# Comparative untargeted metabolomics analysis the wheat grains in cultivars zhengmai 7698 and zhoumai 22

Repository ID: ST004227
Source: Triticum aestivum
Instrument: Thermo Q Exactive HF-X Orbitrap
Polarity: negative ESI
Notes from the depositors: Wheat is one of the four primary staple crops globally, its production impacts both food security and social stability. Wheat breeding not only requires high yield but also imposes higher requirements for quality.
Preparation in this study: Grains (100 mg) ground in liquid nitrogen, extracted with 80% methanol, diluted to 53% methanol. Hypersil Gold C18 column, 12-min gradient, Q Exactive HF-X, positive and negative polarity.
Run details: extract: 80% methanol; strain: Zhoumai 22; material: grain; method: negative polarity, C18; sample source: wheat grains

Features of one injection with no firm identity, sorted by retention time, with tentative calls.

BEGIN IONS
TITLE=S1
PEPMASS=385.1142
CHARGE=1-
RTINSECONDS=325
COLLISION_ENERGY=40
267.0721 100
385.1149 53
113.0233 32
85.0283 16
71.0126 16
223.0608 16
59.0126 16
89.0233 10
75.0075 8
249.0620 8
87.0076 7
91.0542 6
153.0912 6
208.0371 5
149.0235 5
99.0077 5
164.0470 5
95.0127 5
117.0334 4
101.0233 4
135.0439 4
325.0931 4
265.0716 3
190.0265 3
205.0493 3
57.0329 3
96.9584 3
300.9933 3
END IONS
Mass differences fit C6H10O5 to 223.0608. Formula: undetermined. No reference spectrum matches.

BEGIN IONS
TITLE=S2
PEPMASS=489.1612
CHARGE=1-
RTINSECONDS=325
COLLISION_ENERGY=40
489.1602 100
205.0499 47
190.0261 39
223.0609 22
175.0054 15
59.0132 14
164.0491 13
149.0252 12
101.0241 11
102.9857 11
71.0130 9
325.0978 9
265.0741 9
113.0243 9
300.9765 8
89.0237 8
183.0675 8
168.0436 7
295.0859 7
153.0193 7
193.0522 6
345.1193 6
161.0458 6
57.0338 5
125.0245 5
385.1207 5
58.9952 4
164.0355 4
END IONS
Ion formula probably C21H29O13-. A better scan would help confirm this.
Peak formulas, by exact mass: 489.1602 C21H29O13- precursor; 223.0609 C11H11O5-; 205.0499 C11H9O4-; 190.0261 C10H6O4-•; 153.0193 C7H5O4-; 125.0245 C6H5O3-; 113.0243 C5H5O3-; 101.0241 C4H5O3-; 89.0237 C3H5O3-; 71.0130 C3H3O2-; 59.0132 C2H3O2-; 57.0338 C3H5O-

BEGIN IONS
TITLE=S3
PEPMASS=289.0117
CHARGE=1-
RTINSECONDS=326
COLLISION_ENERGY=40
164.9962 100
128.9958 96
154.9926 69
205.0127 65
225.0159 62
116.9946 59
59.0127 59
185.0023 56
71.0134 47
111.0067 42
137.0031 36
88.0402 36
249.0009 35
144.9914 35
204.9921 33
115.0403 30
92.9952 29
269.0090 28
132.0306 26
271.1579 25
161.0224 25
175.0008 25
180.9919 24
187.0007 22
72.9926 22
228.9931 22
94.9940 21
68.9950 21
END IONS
Formula: undetermined. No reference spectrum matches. The spectrum may be mixed.

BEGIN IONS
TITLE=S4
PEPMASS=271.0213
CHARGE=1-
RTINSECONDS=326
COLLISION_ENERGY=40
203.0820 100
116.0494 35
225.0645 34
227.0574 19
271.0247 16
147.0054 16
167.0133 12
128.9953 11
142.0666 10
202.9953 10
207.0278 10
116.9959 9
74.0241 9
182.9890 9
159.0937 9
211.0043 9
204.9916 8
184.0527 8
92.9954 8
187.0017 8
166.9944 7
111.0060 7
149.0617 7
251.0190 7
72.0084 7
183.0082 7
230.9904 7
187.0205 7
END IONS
Ion formula probably C12H8NaO6-. Another ion of the same compound would help confirm this. Much of the strong signal is not assigned to this ion. The spectrum may be mixed.

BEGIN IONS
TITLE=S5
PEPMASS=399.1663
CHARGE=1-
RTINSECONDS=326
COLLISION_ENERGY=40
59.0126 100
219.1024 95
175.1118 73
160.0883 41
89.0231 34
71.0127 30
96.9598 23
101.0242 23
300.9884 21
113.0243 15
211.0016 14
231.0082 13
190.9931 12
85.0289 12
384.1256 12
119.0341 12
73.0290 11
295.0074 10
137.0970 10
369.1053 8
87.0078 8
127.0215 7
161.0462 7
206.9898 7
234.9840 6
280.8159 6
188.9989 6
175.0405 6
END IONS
Mass differences fit C6H12O6 to 219.1024. Formula: undetermined. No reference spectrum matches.

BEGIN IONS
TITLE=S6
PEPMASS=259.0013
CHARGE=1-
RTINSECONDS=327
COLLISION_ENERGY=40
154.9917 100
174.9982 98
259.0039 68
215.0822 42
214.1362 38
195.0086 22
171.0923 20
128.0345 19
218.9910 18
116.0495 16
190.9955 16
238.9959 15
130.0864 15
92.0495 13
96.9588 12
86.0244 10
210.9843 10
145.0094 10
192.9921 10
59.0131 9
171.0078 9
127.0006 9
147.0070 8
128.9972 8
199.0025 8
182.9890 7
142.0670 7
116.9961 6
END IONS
Formula: undetermined. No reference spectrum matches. The spectrum may be mixed.

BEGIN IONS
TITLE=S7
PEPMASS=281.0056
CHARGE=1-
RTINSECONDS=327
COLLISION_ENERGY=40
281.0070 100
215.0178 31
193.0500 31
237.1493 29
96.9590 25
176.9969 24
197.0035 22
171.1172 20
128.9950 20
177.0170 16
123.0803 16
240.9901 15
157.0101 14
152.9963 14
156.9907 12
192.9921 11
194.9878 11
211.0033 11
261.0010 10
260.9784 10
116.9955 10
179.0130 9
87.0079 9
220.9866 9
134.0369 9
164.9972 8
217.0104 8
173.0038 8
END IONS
Formula: undetermined. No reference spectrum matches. The spectrum may be mixed.

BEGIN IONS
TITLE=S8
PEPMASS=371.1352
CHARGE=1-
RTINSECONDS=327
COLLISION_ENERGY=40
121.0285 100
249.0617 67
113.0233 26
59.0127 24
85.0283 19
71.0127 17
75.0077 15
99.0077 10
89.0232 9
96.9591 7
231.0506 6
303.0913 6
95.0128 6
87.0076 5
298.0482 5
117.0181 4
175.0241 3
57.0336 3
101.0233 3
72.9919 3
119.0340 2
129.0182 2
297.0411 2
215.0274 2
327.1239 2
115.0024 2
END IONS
Ion C17H23O9-, likely [M-H]- of C17H24O9; structure open. A better scan would help confirm this. The spectrum may be mixed.
Peak formulas, by exact mass: 231.0506 C9H11O7- loss of C8H12O2; 121.0285 C7H5O2-; 113.0233 C5H5O3-; 99.0077 C4H3O3-; 95.0128 C5H3O2-; 89.0232 C3H5O3-; 87.0076 C3H3O3-; 85.0283 C4H5O2-; 75.0077 C2H3O3-; 71.0127 C3H3O2-; 59.0127 C2H3O2-
